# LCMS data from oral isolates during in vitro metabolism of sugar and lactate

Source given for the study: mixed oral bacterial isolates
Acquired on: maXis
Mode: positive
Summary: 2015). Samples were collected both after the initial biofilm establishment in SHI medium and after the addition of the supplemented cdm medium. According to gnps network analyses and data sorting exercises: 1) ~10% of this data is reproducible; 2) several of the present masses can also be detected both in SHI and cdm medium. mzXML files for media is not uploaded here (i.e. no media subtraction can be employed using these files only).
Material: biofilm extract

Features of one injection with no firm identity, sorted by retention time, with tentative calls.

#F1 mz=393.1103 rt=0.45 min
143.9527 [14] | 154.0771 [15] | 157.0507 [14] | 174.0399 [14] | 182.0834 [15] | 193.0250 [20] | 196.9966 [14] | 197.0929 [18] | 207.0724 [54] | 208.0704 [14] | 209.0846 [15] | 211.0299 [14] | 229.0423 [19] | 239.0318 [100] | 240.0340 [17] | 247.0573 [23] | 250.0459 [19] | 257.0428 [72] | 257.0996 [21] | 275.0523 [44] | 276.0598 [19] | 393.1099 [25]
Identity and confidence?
Formula candidates: C13H21N4O8S+ (score 0.09, explains 100%).

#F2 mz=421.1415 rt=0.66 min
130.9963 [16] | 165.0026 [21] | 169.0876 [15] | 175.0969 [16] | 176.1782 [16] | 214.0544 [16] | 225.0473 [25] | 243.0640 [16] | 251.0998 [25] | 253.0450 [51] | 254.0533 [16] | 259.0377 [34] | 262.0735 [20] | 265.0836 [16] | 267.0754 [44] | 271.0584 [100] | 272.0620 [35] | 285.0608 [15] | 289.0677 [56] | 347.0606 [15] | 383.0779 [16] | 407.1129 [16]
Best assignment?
No confident match or formula.

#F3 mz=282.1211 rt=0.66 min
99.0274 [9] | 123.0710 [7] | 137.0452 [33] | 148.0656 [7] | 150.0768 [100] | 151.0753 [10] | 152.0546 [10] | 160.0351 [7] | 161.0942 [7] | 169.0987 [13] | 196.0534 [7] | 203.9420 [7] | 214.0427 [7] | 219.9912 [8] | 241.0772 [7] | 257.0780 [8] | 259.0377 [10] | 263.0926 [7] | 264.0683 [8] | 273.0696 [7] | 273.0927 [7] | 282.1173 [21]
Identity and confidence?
Best ion formula, uncertain: C11H16N5O4+.
Peak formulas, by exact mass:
m/z 282.1173 precursor
m/z 169.0987 C8H13N2O2+
m/z 160.0351 C4H6N3O4+
m/z 152.0546 C5H6N5O+
m/z 150.0768 C6H8N5+
m/z 137.0452 C5H5N4O+
